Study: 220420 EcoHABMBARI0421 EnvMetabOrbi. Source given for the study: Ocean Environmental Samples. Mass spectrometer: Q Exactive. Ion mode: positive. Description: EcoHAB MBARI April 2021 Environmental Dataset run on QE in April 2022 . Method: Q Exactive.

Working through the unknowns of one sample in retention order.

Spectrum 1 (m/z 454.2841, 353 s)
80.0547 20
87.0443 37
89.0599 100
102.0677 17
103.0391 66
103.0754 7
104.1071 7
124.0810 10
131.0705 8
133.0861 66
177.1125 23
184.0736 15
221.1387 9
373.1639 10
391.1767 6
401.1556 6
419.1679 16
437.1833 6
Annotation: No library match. No confident formula. Low-mass fragments fit 133.0861 C6H13O3+, 131.0705 C6H11O3+, 104.1071 C5H14NO+, 103.0754 C5H11O2+, 103.0391 C4H7O3+, 89.0599 C4H9O2+, 87.0443 C4H7O2+.

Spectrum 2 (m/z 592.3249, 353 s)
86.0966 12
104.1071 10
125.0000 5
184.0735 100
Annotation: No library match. Candidate ion formulas, none certain: C28H51NO10P+ (93% of fragment height); C33H47NNaO7+ (93% of fragment height). Top candidate: [M+H]+ of C28H50NO10P. Assuming C28H51NO10P+: assigned ions: 184.0735 C5H15NO4P+, 125.0000 C2H6O4P+, 104.1071 C5H14NO+, 86.0966 C5H12N+.

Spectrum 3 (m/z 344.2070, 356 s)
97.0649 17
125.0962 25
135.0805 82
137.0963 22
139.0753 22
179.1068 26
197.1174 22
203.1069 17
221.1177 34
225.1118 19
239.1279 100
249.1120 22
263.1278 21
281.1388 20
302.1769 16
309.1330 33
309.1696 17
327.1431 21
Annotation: C17H30NO6+; most likely C17H26O6 as [M+NH4]+. No structure assigned. (p = 0.81).
Annotated peaks: 309.1696 C17H25O5+ loss of H2O + NH3 | 281.1388 C15H21O5+ loss of C2H9NO | 263.1278 C15H19O4+ loss of C2H11NO2 | 249.1120 C14H17O4+ loss of C3H13NO2 | 239.1279 C13H19O4+ loss of C4H11NO2 | 225.1118 C12H17O4+ loss of C5H13NO2 | 197.1174 C11H17O3+ loss of C6H13NO3 | 179.1068 C11H15O2+ loss of C6H15NO4 | 139.0753 C8H11O2+ | 137.0963 C9H13O+ | 135.0805 C9H11O+ | 125.0962 C8H13O+ | 97.0649 C6H9O+

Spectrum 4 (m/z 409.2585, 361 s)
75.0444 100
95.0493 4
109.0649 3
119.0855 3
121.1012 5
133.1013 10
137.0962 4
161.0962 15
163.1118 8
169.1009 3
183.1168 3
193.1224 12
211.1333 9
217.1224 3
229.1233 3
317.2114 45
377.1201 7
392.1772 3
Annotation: Tentative composition C23H37O6+. (p = 0.61).
Annotated peaks: 317.2114 C20H29O3+ loss of C3H8O3 | 211.1333 C12H19O3+ loss of C11H18O3 | 193.1224 C12H17O2+ | 163.1118 C11H15O+ | 161.0962 C11H13O+ | 133.1013 C10H13+ | 121.1012 C9H13+ | 75.0444 C3H7O2+

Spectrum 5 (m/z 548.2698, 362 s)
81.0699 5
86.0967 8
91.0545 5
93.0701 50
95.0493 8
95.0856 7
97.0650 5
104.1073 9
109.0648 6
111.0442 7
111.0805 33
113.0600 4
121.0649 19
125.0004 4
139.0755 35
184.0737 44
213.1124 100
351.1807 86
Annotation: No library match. Candidate ion formulas, none certain: C25H42NO12+ (97% of fragment height). Assuming C25H42NO12+: fragments: 351.1807 C19H27O6+, 213.1124 C11H17O4+, 139.0755 C8H11O2+, 121.0649 C8H9O+, 113.0600 C6H9O2+, 111.0805 C7H11O+, 111.0442 C6H7O2+, 109.0648 C7H9O+, 97.0650 C6H9O+, 95.0856 C7H11+, 95.0493 C6H7O+, 93.0701 C7H9+, 91.0545 C7H7+, 81.0699 C6H9+.

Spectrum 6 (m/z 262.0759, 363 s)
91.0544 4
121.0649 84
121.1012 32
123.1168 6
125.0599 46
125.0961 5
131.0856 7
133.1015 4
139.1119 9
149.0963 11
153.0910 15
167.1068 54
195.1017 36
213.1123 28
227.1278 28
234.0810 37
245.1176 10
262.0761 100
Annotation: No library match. No confident formula. Losses from the precursor: CO to 234.0810. Low-mass fragments fit 167.1068 C10H15O2+, 153.0910 C9H13O2+, 139.1119 C9H15O+, 131.0856 C10H11+, 125.0961 C8H13O+, 125.0599 C7H9O2+, 123.1168 C9H15+, 121.1012 C9H13+, 121.0649 C8H9O+.

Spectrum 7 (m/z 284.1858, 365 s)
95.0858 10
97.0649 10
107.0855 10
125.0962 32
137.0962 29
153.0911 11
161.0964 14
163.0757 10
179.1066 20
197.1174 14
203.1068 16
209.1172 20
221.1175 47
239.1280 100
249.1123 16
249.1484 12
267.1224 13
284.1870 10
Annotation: C15H26NO4+; most likely C15H22O4 as [M+NH4]+. No structure assigned. This scan alone may not settle the call. (p = 0.90).
Annotated peaks: 284.1870 C15H26NO4+ (precursor) | 249.1484 C15H21O3+ loss of H2O + NH3 | 239.1280 C13H19O4+ loss of C2H7N | 221.1175 C13H17O3+ loss of C2H9NO | 209.1172 C12H17O3+ loss of C3H9NO | 203.1068 C13H15O2+ loss of C2H11NO2 | 197.1174 C11H17O3+ loss of C4H9NO | 179.1066 C11H15O2+ loss of C4H11NO2 | 153.0911 C9H13O2+ loss of C6H13NO2 | 137.0962 C9H13O+ loss of C6H13NO3 | 125.0962 C8H13O+ loss of C7H13NO3 | 107.0855 C8H11+ loss of C7H15NO4 | 97.0649 C6H9O+ loss of C9H17NO3 | 95.0858 C7H11+ loss of C8H15NO4

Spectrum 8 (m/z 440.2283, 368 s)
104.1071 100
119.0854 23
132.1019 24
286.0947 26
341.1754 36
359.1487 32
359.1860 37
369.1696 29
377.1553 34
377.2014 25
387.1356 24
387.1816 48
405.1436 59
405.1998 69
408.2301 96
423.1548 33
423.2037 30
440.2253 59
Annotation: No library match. No confident formula. Low-mass fragments fit 132.1019 C6H14NO2+, 119.0854 C9H11+, 104.1071 C5H14NO+.

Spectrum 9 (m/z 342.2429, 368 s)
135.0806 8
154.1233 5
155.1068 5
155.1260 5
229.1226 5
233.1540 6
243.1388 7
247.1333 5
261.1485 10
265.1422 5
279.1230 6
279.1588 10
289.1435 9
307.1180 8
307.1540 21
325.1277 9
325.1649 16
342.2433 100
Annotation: C22H32NO2+; most likely C22H31NO2 as [M+H]+. No structure assigned.

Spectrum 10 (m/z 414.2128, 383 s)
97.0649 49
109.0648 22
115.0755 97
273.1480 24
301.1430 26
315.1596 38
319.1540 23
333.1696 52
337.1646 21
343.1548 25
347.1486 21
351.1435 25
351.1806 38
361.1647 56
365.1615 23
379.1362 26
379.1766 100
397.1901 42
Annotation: C20H32NO8+; most likely C20H28O8 as [M+NH4]+. No structure assigned. (p = 0.95).
Annotated peaks: 361.1647 C20H25O6+ loss of 2 H2O + NH3 | 351.1806 C19H27O6+ loss of CH5NO2 | 351.1435 C18H23O7+ loss of C2H9NO | 347.1486 C19H23O6+ loss of CH9NO2 | 343.1548 C20H23O5+ loss of H9NO3 | 337.1646 C18H25O6+ loss of C2H7NO2 | 333.1696 C19H25O5+ loss of CH7NO3 | 319.1540 C18H23O5+ loss of C2H9NO3 | 315.1596 C19H23O4+ loss of CH9NO4 | 301.1430 C18H21O4+ loss of C2H11NO4 | 273.1480 C17H21O3+ loss of C3H11NO5 | 115.0755 C6H11O2+ | 109.0648 C7H9O+ | 97.0649 C6H9O+

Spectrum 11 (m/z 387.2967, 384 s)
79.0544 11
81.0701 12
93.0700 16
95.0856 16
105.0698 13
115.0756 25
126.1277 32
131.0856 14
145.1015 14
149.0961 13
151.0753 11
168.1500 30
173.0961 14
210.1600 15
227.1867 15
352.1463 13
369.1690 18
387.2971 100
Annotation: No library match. Candidate ion formulas, none certain: C19H39N4O4+ (90% of fragment height). Low-mass fragments fit 168.1500 C9H18N3+, 149.0961 C10H13O+, 145.1015 C11H13+, 131.0856 C10H11+, 126.1277 C8H16N+, 115.0756 C6H11O2+, 105.0698 C8H9+, 95.0856 C7H11+, 93.0700 C7H9+, 81.0701 C6H9+, 79.0544 C6H7+.

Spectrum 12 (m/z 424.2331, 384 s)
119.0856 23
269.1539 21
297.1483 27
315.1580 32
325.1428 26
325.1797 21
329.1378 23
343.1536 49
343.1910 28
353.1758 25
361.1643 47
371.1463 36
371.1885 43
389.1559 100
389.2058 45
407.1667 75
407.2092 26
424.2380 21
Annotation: C22H34NO7+; most likely C22H30O7 as [M+NH4]+. No structure assigned. (p = 0.94).
Annotated peaks: 424.2380 C22H34NO7+ (precursor) | 361.1643 C20H25O6+ loss of C2H9NO | 353.1758 C22H25O4+ loss of H9NO3 | 343.1910 C21H27O4+ loss of CH7NO3 | 343.1536 C20H23O5+ loss of C2H11NO2 | 329.1378 C19H21O5+ loss of C3H13NO2 | 325.1797 C21H25O3+ loss of CH9NO4 | 325.1428 C20H21O4+ loss of C2H13NO3 | 297.1483 C19H21O3+ loss of C3H13NO4 | 119.0856 C9H11+

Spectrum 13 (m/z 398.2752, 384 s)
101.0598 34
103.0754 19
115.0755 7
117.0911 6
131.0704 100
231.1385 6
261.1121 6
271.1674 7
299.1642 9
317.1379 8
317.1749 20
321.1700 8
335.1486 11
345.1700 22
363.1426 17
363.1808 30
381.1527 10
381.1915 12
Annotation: C18H40NO8+; most likely C18H36O8 as [M+NH4]+. No structure assigned. (p = 0.86).
Chance of each structure for C18H36O8 [M+NH4]+: 0.13 CC(O)COC(C)COC(C)COC(C)COC(C)COC(C)C(=O)O (in silico) | 0.04 CC(O)COC(C)COC(C)COC(C)C(=O)OC(C)COC(C)CO | 0.83 none of these
Annotated peaks: 131.0704 C6H11O3+ | 117.0911 C6H13O2+ | 115.0755 C6H11O2+ | 103.0754 C5H11O2+ | 101.0598 C5H9O2+

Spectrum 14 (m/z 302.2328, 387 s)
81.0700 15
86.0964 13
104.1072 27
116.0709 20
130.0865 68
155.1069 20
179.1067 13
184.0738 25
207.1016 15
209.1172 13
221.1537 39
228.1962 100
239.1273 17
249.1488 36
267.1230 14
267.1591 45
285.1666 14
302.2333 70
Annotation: C16H32NO4+; most likely C16H31NO4 as [M+H]+. No structure assigned. This scan alone may not settle the call. (p = 0.72).
Annotated peaks: 302.2333 C16H32NO4+ (precursor) | 228.1962 C13H26NO2+ loss of C3H6O2 | 221.1537 C14H21O2+ loss of C2H11NO2 | 155.1069 C9H15O2+ loss of C7H17NO2 | 130.0865 C6H12NO2+ loss of C10H20O2 | 116.0709 C5H10NO2+ loss of C11H22O2 | 104.1072 C5H14NO+ loss of C11H18O3 | 86.0964 C5H12N+ | 81.0700 C6H9+

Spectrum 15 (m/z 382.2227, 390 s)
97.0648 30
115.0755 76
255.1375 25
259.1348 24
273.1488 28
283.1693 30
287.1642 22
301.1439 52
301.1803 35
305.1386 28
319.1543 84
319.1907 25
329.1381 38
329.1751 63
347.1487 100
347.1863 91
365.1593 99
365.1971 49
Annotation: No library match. No confident formula. Losses from the precursor: NH3 to 365.1971, H2O + NH3 to 347.1863. Low-mass fragments fit 115.0755 C6H11O2+, 97.0648 C6H9O+.

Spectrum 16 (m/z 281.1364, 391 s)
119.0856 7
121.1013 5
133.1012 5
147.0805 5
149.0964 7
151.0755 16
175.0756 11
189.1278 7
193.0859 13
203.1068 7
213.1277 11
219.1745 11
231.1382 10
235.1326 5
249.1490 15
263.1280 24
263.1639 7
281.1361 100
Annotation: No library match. No confident formula. Low-mass fragments fit 133.1012 C10H13+, 121.1013 C9H13+, 119.0856 C9H11+.

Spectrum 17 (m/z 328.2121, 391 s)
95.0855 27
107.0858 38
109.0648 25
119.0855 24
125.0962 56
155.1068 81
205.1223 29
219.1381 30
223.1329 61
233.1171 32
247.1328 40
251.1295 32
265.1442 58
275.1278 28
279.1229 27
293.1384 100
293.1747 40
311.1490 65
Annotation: C17H30NO5+; most likely C17H26O5 as [M+NH4]+. No structure assigned. (p = 0.91).
Annotated peaks: 293.1747 C17H25O4+ loss of H2O + NH3 | 265.1442 C15H21O4+ loss of C2H9NO | 247.1328 C15H19O3+ loss of C2H11NO2 | 233.1171 C14H17O3+ loss of C3H13NO2 | 223.1329 C13H19O3+ loss of C4H11NO2 | 219.1381 C14H19O2+ loss of C3H11NO3 | 155.1068 C9H15O2+ loss of C8H15NO3 | 125.0962 C8H13O+ | 119.0855 C9H11+ | 109.0648 C7H9O+ | 107.0858 C8H11+ | 95.0855 C7H11+

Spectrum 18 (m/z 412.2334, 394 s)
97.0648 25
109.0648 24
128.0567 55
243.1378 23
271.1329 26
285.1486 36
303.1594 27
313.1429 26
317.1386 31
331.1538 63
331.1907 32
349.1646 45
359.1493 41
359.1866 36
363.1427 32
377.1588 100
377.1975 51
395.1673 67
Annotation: Tentative composition C21H34NO7+. (p = 0.76).
Annotated peaks: 359.1866 C21H27O5+ loss of 2 H2O + NH3 | 349.1646 C19H25O6+ loss of C2H9NO | 331.1907 C20H27O4+ loss of CH7NO3 | 331.1538 C19H23O5+ loss of C2H11NO2 | 317.1386 C18H21O5+ loss of C3H13NO2 | 313.1429 C19H21O4+ loss of C2H13NO3 | 303.1594 C18H23O4+ loss of C3H11NO3 | 285.1486 C18H21O3+ loss of C3H13NO4 | 109.0648 C7H9O+ | 97.0648 C6H9O+

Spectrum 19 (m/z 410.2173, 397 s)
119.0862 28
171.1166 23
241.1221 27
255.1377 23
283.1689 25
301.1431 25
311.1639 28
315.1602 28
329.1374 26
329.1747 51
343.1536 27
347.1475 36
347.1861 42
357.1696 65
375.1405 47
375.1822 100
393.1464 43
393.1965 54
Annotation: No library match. No confident formula. Low-mass fragments fit 171.1166 C13H15+.

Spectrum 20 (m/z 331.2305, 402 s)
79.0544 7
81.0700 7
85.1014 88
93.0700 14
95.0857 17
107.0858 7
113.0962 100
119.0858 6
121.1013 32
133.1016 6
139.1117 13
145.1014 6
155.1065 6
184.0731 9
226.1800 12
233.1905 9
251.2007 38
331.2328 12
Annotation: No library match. Candidate ion formulas, none certain: C18H35O3S+ (89% of fragment height). Low-mass fragments fit 155.1065 C9H15O2+, 139.1117 C9H15O+, 121.1013 C9H13+, 119.0858 C9H11+, 113.0962 C7H13O+, 107.0858 C8H11+, 95.0857 C7H11+, 93.0700 C7H9+, 85.1014 C6H13+, 81.0700 C6H9+, 79.0544 C6H7+.

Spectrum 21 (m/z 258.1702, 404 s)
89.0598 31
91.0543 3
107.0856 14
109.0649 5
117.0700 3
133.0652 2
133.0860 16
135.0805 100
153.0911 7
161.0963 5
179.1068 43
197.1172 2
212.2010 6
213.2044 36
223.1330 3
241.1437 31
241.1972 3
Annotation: Tentatively 2-[2-[2-(3-methylphenoxy)ethoxy]ethoxy]ethanol, Cc1cccc(OCCOCCOCCO)c1 or a related isomer (C13H20O4, [M+NH4]+). (p = 0.52).
Chance of each structure for C13H20O4 [M+NH4]+: 0.27 2-[2-[2-(3-methylphenoxy)ethoxy]ethoxy]ethanol, Cc1cccc(OCCOCCOCCO)c1 | 0.10 2-[2-[2-(4-methylphenoxy)ethoxy]ethoxy]ethanol, Cc1ccc(OCCOCCOCCO)cc1 | 0.04 2-[2-[2-(2-methylphenoxy)ethoxy]ethoxy]ethanol, Cc1ccccc1OCCOCCOCCO | 0.59 none of these
Annotated peaks: 241.1437 C13H21O4+ loss of NH3 | 179.1068 C11H15O2+ loss of C2H9NO2 | 161.0963 C11H13O+ loss of C2H11NO3 | 153.0911 C9H13O2+ loss of C4H11NO2 | 135.0805 C9H11O+ loss of C4H13NO3 | 133.0860 C6H13O3+ loss of C7H11NO | 109.0649 C7H9O+ loss of C6H15NO3 | 107.0856 C8H11+ loss of C5H13NO4 | 89.0598 C4H9O2+ loss of C9H15NO2

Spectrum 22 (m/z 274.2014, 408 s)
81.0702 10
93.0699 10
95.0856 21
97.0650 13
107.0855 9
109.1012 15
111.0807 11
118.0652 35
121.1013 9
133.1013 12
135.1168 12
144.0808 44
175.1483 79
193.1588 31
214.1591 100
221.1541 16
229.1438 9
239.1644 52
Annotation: The ion is C14H28NO4+. (p = 1.00).
Annotated peaks: 239.1644 C14H23O3+ loss of H2O + NH3 | 229.1438 C12H21O4+ loss of C2H7N | 221.1541 C14H21O2+ loss of 2 H2O + NH3 | 193.1588 C13H21O+ loss of CH7NO3 | 175.1483 C13H19+ loss of CH9NO4 | 135.1168 C10H15+ loss of C4H13NO4 | 133.1013 C10H13+ loss of C4H15NO4 | 121.1013 C9H13+ loss of C5H15NO4 | 111.0807 C7H11O+ loss of C7H17NO3 | 109.1012 C8H13+ loss of C6H15NO4 | 107.0855 C8H11+ loss of C6H17NO4 | 97.0650 C6H9O+ loss of C8H19NO3 | 95.0856 C7H11+ loss of C7H17NO4 | 93.0699 C7H9+ loss of C7H19NO4 | 81.0702 C6H9+ loss of C8H19NO4

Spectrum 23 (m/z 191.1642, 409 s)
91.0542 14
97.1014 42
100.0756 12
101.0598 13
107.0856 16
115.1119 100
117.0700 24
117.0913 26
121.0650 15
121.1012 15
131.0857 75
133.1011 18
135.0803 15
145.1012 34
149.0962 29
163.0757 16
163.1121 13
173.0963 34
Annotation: Tentative composition C10H23O3+.

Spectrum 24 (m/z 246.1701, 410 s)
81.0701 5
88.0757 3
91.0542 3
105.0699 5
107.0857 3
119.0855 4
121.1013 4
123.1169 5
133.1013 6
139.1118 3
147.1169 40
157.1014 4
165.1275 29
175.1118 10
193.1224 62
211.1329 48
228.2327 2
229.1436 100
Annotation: Likely the lipid FA 12:2;O2 (C12H20O4, [M+NH4]+). (p = 0.71).
Annotated peaks: 229.1436 C12H21O4+ loss of NH3 | 211.1329 C12H19O3+ loss of H2O + NH3 | 193.1224 C12H17O2+ loss of 2 H2O + NH3 | 175.1118 C12H15O+ loss of H9NO3 | 165.1275 C11H17O+ loss of CH7NO3 | 147.1169 C11H15+ loss of CH9NO4 | 133.1013 C10H13+ loss of C2H11NO4 | 123.1169 C9H15+ loss of C3H9NO4 | 105.0699 C8H9+ loss of C4H15NO4 | 81.0701 C6H9+ loss of C6H15NO4

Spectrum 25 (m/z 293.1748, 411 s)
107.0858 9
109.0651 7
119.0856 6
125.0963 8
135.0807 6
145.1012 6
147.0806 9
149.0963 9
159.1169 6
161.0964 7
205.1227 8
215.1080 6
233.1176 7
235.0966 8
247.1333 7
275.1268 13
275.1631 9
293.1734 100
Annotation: The ion is C17H25O4+. (p = 0.98).
Annotated peaks: 293.1734 C17H25O4+ (precursor) | 247.1333 C15H19O3+ loss of C2H6O | 235.0966 C13H15O4+ loss of C4H10 | 233.1176 C14H17O3+ loss of C3H8O | 205.1227 C13H17O2+ loss of C4H8O2 | 161.0964 C11H13O+ loss of C6H12O3 | 159.1169 C12H15+ loss of C5H10O4 | 149.0963 C10H13O+ loss of C7H12O3 | 147.0806 C10H11O+ loss of C7H14O3 | 145.1012 C11H13+ loss of C6H12O4 | 135.0807 C9H11O+ loss of C8H14O3 | 125.0963 C8H13O+ loss of C9H12O3 | 119.0856 C9H11+ loss of C8H14O4 | 109.0651 C7H9O+ loss of C10H16O3 | 107.0858 C8H11+ loss of C9H14O4
